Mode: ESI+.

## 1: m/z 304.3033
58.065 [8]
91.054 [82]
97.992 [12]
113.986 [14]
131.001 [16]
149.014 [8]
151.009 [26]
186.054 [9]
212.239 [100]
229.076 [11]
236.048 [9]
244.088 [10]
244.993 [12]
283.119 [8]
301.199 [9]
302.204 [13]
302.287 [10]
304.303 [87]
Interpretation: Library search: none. No confident formula. Low-mass fragments fit 91.054 C7H7+, 58.065 C3H8N+. It comes off at 1976 s.

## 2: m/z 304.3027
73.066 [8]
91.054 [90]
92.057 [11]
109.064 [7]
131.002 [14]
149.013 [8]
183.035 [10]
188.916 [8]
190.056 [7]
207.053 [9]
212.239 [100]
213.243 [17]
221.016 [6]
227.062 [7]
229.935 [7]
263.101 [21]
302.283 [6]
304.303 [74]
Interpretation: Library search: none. No confident formula. Low-mass fragments fit 91.054 C7H7+, 73.066 C4H9O+. It comes off at 1978 s.

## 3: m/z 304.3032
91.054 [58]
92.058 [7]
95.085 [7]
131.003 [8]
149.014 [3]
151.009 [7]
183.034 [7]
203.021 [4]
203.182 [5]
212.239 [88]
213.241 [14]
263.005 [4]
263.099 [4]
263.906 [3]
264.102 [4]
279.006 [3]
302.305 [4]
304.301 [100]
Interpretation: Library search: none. No confident formula. Low-mass fragments fit 95.085 C7H11+, 91.054 C7H7+. It comes off at 1978 s.

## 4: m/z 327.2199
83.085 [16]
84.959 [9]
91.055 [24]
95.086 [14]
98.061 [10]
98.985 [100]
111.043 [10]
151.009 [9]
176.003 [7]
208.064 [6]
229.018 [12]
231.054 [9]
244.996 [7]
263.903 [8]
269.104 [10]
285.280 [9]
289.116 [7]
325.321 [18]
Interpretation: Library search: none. No confident formula. Low-mass fragments fit 98.061 C5H8NO+, 95.086 C7H11+, 91.055 C7H7+, 83.085 C6H11+. It comes off at 1983 s.

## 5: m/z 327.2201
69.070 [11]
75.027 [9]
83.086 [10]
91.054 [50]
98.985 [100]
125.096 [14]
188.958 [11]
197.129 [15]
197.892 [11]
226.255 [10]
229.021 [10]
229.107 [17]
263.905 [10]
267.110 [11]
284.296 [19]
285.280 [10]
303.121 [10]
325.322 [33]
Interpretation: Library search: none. No confident formula. Low-mass fragments fit 91.054 C7H7+, 83.086 C6H11+, 69.070 C5H9+. It comes off at 1984 s.

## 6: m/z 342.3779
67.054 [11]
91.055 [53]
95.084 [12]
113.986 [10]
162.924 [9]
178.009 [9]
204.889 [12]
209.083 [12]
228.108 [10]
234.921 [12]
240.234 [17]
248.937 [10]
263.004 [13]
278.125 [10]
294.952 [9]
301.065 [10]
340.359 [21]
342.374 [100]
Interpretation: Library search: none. No confident formula. Low-mass fragments fit 91.055 C7H7+, 67.054 C5H7+. It comes off at 1995 s.

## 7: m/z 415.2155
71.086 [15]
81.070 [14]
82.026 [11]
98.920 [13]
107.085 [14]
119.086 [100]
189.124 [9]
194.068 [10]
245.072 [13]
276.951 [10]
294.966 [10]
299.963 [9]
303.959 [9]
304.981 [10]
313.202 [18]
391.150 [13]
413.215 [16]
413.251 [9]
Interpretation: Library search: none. No confident formula. Low-mass fragments fit 119.086 C9H11+, 107.085 C8H11+, 81.070 C6H9+, 71.086 C5H11+. It comes off at 2015 s.

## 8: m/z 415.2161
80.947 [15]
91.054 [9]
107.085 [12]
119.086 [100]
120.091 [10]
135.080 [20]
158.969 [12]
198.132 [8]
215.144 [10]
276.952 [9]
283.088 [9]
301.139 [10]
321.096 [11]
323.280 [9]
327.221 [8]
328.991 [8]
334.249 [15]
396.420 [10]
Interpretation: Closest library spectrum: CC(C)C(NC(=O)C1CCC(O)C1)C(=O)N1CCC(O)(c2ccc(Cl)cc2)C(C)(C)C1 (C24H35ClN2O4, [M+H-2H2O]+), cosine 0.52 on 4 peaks; too weak to name it. No confident formula. Low-mass fragments fit 119.086 C9H11+, 107.085 C8H11+, 91.054 C7H7+. It comes off at 2016 s.

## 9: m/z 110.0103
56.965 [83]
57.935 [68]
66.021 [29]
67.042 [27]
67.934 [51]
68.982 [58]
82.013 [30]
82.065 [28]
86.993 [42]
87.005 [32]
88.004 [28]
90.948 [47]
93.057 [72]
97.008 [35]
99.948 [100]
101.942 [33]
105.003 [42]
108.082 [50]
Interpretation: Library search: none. No confident formula. Precursor loses CO2 to 66.021. It comes off at 2031 s.

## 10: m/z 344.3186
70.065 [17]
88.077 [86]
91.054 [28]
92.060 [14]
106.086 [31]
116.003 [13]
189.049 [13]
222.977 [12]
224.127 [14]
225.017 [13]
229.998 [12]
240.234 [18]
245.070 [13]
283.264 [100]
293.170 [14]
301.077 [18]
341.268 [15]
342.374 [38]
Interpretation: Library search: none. No confident formula. Low-mass fragments fit 106.086 C4H12NO2+, 91.054 C7H7+, 70.065 C4H8N+. It comes off at 2048 s.

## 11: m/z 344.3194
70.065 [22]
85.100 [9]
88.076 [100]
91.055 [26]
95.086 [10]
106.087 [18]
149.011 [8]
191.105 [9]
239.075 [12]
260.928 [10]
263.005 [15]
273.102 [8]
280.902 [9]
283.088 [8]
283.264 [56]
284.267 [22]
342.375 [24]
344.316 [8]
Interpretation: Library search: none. No confident formula. Low-mass fragments fit 106.087 C4H12NO2+, 95.086 C7H11+, 91.055 C7H7+, 88.076 C4H10NO+, 70.065 C4H8N+. It comes off at 2051 s.

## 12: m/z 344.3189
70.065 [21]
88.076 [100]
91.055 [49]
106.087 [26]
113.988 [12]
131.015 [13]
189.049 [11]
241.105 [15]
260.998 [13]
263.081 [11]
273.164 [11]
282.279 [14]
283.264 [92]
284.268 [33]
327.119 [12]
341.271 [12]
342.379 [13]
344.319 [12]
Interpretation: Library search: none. No confident formula. Low-mass fragments fit 106.087 C4H12NO2+, 91.055 C7H7+, 88.076 C4H10NO+, 70.065 C4H8N+. It comes off at 2053 s.

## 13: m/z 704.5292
81.070 [6] "C6H9+"
95.086 [11] "C7H11+"
227.130 [5]
233.228 [11] "C17H29+"
234.231 [6]
239.240 [12]
240.242 [5]
294.279 [9] "C19H36NO+"
295.224 [5]
299.263 [5]
313.272 [10]
325.277 [8]
326.278 [6]
537.495 [4]
563.507 [100] "C36H67O4+ (C2H7NO6 lost)"
564.509 [58]
565.516 [22]
566.526 [7]
Interpretation: Best ion formula, uncertain: C38H74NO10+. This spectrum alone may not be enough to confirm it. It comes off at 2073 s.

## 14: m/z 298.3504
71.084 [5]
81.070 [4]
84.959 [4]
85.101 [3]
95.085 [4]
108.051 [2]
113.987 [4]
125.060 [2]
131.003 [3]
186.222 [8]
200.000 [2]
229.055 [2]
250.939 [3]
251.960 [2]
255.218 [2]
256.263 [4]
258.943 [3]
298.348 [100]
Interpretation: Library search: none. No confident formula. Low-mass fragments fit 95.085 C7H11+, 85.101 C6H13+, 81.070 C6H9+. It comes off at 2097 s.

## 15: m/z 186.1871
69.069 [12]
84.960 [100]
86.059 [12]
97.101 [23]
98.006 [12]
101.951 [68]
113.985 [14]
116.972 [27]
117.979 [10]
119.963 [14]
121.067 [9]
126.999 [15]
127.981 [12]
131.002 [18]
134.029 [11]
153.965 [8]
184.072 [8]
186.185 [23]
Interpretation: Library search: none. No confident formula. Low-mass fragments fit 97.101 C7H13+. It comes off at 2106 s.

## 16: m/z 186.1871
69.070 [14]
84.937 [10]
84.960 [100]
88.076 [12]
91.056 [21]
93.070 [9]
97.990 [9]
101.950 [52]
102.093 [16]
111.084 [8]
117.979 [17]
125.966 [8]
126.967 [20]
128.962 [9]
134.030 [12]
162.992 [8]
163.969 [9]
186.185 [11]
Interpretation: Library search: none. No confident formula. Low-mass fragments fit 88.076 C4H10NO+, 69.070 C5H9+. It comes off at 2108 s.

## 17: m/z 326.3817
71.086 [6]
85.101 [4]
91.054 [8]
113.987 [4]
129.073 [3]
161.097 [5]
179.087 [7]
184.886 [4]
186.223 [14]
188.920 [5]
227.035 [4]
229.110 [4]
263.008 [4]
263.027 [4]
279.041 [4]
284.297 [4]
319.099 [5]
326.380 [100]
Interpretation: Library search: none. No confident formula. Low-mass fragments fit 91.054 C7H7+, 85.101 C6H13+, 71.086 C5H11+. It comes off at 2111 s.

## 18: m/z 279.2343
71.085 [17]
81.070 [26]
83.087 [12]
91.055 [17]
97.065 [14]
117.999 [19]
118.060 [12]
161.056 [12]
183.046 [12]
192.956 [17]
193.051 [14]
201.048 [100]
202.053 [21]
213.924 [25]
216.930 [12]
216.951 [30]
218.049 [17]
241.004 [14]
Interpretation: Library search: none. No confident formula. Low-mass fragments fit 91.055 C7H7+, 83.087 C6H11+, 71.085 C5H11+. It comes off at 2138 s.

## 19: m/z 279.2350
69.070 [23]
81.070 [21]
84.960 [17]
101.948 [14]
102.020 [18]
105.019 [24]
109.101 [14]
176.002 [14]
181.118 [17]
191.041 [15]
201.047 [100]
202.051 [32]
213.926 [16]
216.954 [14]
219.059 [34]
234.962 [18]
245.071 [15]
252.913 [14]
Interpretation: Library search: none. No confident formula. Low-mass fragments fit 69.070 C5H9+. It comes off at 2141 s.

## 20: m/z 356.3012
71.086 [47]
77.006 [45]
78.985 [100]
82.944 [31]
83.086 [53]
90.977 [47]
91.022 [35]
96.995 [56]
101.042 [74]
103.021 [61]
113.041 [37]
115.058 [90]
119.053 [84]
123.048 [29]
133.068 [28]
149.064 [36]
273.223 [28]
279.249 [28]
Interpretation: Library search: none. No confident formula. Low-mass fragments fit 83.086 C6H11+, 71.086 C5H11+. It comes off at 2150 s.

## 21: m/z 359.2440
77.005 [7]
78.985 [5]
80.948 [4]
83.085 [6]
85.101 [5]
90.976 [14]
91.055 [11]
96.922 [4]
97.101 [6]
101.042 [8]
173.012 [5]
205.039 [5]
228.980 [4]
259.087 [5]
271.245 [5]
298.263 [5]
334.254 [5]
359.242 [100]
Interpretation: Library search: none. No confident formula. Low-mass fragments fit 97.101 C7H13+, 91.055 C7H7+, 85.101 C6H13+, 83.085 C6H11+. It comes off at 2153 s.

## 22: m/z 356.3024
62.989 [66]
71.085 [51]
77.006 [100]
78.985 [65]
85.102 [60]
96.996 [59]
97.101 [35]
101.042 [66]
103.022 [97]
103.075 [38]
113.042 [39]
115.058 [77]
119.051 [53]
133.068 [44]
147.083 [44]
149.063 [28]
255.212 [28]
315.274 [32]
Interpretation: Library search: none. No confident formula. Low-mass fragments fit 97.101 C7H13+, 85.102 C6H13+, 71.085 C5H11+. It comes off at 2154 s.

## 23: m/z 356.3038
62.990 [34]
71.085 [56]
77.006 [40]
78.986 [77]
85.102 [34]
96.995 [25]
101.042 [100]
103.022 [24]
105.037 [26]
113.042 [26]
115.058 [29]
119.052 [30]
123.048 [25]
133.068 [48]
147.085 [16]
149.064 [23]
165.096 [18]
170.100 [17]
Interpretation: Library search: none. No confident formula. Low-mass fragments fit 85.102 C6H13+, 71.085 C5H11+. It comes off at 2170 s.

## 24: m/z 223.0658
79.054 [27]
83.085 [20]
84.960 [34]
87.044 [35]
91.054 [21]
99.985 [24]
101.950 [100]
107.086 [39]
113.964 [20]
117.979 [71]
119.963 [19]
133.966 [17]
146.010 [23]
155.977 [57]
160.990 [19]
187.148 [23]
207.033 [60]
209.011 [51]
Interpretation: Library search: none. No confident formula. It comes off at 2172 s.

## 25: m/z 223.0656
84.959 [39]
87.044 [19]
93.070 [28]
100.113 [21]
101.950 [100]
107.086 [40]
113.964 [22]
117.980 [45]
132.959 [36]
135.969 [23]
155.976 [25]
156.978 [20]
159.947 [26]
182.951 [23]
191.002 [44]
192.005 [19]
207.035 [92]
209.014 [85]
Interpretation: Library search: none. No confident formula. Low-mass fragments fit 87.044 C4H7O2+. It comes off at 2173 s.

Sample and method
Acquired on: maXis
Study design: Paired omics dataset of Pseudomonas, Streptomyces and Nocardia strains grown in different media, with medium controls and blanks. Metabolites were profiled by LC-MS for molecular networking.
Run type: blank
Data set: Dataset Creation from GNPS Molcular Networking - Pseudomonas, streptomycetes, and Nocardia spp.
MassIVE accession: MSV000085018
